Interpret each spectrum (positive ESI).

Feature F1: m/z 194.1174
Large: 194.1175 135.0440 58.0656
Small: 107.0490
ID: Tentatively (4-carboxyphenyl)methyl-trimethylazanium, C[N+](C)(C)Cc1ccc(C(=O)O)cc1 (C11H16NO2, [M]+). It comes off at 3.6 min.
Peaks: 58.0656: C3H8N+; 107.0490: C7H7O+; 135.0440: C8H7O2+; 194.1175: C11H16NO2+ precursor
Possible structures for C11H16NO2 [M]+ (probability): (4-carboxyphenyl)methyl-trimethylazanium, C[N+](C)(C)Cc1ccc(C(=O)O)cc1 (0.58); (3-carboxyphenyl)methyl-trimethylazanium, C[N+](C)(C)Cc1cccc(C(=O)O)c1 (0.06); none of these (0.36)

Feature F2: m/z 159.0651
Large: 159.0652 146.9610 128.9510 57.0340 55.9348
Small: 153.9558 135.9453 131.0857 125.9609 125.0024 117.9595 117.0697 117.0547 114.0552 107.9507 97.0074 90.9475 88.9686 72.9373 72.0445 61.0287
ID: Ion formula probably C7H11O4+. Possibly formed in the source. It comes off at 3.6 min.

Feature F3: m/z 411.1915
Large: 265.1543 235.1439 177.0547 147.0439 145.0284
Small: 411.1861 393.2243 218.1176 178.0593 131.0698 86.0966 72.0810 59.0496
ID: [M+H]+ of C23H26N2O5, probably COc1cc(C=CC(=O)NCCCCNC(=O)C=Cc2ccc(O)cc2)ccc1O. It comes off at 3.6 min.
Peaks: 59.0496: C3H7O+; 131.0698: C6H11O3+; 145.0284: C9H5O2+; 147.0439: C9H7O2+ coumaroyl acylium; 177.0547: C10H9O3+ feruloyl acylium; 218.1176: C13H16NO2+; 235.1439: C13H19N2O2+; 265.1543: C14H21N2O3+
Possible structures for C23H26N2O5 [M+H]+ (probability): COc1cc(C=CC(=O)NCCCCNC(=O)C=Cc2ccc(O)cc2)ccc1O (0.71); Coumaroyl feruloylputrescine, COc1cc(C=CC(=O)N(CCCCN)C(=O)C=Cc2ccc(O)cc2)ccc1O (0.04); none of these (0.25)

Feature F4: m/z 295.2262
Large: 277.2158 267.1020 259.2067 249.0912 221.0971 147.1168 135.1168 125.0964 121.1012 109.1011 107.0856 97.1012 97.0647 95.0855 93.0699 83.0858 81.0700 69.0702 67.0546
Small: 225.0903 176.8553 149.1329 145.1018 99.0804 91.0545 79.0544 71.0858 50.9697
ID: Composition C18H31O3+; not identified further. It comes off at 3.7 min.
Peaks: 67.0546: C5H7+; 69.0702: C5H9+; 71.0858: C5H11+; 79.0544: C6H7+; 81.0700: C6H9+; 83.0858: C6H11+; 91.0545: C7H7+; 93.0699: C7H9+; 95.0855: C7H11+; 97.0647: C6H9O+; 97.1012: C7H13+; 99.0804: C6H11O+; 107.0856: C8H11+; 109.1011: C8H13+; 121.1012: C9H13+; 125.0964: C8H13O+; 135.1168: C10H15+; 145.1018: C11H13+; 147.1168: C11H15+; 149.1329: C11H17+; 259.2067: C18H27O+; 277.2158: C18H29O2+

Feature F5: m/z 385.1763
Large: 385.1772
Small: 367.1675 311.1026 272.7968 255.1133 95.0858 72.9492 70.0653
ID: Low-mass fragments fit 95.0858 C7H11+, 70.0653 C4H8N+. Tentative formulas, best first: C16H30N2NaO5S+, score 0.39. It comes off at 3.7 min.

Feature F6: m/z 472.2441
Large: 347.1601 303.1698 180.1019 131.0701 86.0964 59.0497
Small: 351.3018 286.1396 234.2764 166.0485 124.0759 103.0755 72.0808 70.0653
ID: Ion formula probably C25H34N3O6+. This ion alone may not settle the call. It comes off at 3.7 min.
Peaks: 59.0497: C3H7O+; 70.0653: C4H8N+; 86.0964: C5H12N+; 124.0759: C7H10NO+; 131.0701: C6H11O3+; 180.1019: C10H14NO2+; 303.1698: C17H23N2O3+; 347.1601: C18H23N2O5+

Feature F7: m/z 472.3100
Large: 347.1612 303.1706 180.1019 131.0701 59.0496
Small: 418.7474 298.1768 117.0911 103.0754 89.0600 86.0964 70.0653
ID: Low-mass fragments fit 131.0701 C6H11O3+, 103.0754 C5H11O2+, 86.0964 C5H12N+, 59.0496 C3H7O+. It comes off at 3.7 min.

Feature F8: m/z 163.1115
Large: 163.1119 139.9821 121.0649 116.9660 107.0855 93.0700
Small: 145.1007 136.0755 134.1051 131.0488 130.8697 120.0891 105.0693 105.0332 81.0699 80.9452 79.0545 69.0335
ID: Likely formula C11H14O ([M+H]+, ion C11H15O+). It comes off at 3.7 min.
Peaks: 69.0335: C4H5O+; 79.0545: C6H7+; 81.0699: C6H9+; 93.0700: C7H9+; 105.0332: C7H5O+; 105.0693: C8H9+; 107.0855: C8H11+; 121.0649: C8H9O+; 145.1007: C11H13+; 163.1119: C11H15O+ precursor
Possible structures for C11H14O [M+H]+ (probability): 4'-Isopropylacetophenone, CC(=O)c1ccc(C(C)C)cc1 (0.44); none of these (0.56)

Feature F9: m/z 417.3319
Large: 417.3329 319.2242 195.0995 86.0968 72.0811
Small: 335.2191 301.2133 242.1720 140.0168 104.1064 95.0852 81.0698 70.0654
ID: Composition C22H45N2O5+; not identified further. This scan alone may not settle the call. It comes off at 3.8 min.
Peaks: 70.0654: C4H8N+; 72.0811: C4H10N+; 81.0698: C6H9+; 86.0968: C5H12N+; 95.0852: C7H11+; 104.1064: C5H14NO+; 301.2133: C15H29N2O4+; 319.2242: C15H31N2O5+; 417.3329: C22H45N2O5+ precursor

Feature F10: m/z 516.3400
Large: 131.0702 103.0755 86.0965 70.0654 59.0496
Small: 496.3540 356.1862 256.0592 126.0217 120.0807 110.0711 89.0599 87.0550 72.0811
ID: Low-mass fragments fit 131.0702 C6H11O3+, 110.0711 C5H8N3+, 103.0755 C5H11O2+, 89.0599 C4H9O2+, 86.0965 C5H12N+, 72.0811 C4H10N+, 70.0654 C4H8N+, 59.0496 C3H7O+. Tentative formulas, best first: C27H47N3NaO5+, score 0.16. It comes off at 3.8 min.

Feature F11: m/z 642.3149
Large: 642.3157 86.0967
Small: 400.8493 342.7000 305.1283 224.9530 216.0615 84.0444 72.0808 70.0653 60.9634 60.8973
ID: Ion formula probably C35H45N3NaO7+. This ion alone may not settle the call. It comes off at 3.8 min.
Peaks: 70.0653: C4H8N+; 72.0808: C4H10N+; 84.0444: C4H6NO+; 86.0967: C5H12N+; 216.0615: C7H10N3O5+; 305.1283: C19H17N2O2+; 642.3157: C35H45N3NaO7+ precursor

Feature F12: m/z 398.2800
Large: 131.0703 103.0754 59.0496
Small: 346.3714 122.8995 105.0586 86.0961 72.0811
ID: Low-mass fragments fit 131.0703 C6H11O3+, 103.0754 C5H11O2+, 86.0961 C5H12N+, 72.0811 C4H10N+, 59.0496 C3H7O+. It comes off at 3.8 min.

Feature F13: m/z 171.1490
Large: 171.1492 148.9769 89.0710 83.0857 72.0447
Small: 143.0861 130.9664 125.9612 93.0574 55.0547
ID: Tentatively 3-Cyclohexyl-1,1-dimethylurea, CN(C)C(=O)NC1CCCCC1 (C9H18N2O, [M+H]+). It comes off at 3.9 min.
Peaks: 55.0547: C4H7+; 72.0447: C3H6NO+; 83.0857: C6H11+; 89.0710: C3H9N2O+; 171.1492: C9H19N2O+ precursor
Possible structures for C9H18N2O [M+H]+ (probability): 3-Cyclohexyl-1,1-dimethylurea, CN(C)C(=O)NC1CCCCC1 (0.57); none of these (0.43)

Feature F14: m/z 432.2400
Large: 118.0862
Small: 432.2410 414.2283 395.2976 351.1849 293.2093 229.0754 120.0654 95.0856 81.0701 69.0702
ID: Ion formula probably C21H38NO6S+. This scan alone may not settle the call. It comes off at 3.9 min.
Peaks: 81.0701: C6H9+; 118.0862: C5H12NO2+; 432.2410: C21H38NO6S+ precursor

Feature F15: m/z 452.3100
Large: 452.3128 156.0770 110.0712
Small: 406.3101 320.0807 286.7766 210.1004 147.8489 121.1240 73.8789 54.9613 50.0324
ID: Likely formula C24H41N3O5 ([M+H]+, ion C24H42N3O5+). Class: Carboxylic acids and derivatives. This scan alone may not settle the call. It comes off at 3.9 min.
Peaks: 110.0712: C5H8N3+; 156.0770: C6H10N3O2+; 452.3128: C24H42N3O5+ precursor
Possible structures for C24H41N3O5 [M+H]+ (probability): O=C(O)CCCCCCCCCCCCCCCCC(=O)NC(Cc1cnc[nH]1)C(=O)O (in silico) (0.10); O=C(CCCCCCCC1OC1CCCCCCCCO)NC(Cc1cnc[nH]1)C(=O)O (in silico) (0.03); none of these (0.87)

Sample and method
Species: Mus musculus
Mass spectrometer: Q Exactive
Study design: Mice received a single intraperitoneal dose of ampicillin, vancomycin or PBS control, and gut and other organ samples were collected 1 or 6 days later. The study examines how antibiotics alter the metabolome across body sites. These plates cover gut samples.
Extract: methanol-water (1:1)
Method: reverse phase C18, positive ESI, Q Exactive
Project: ABX 3D Mouse Plates 1-16
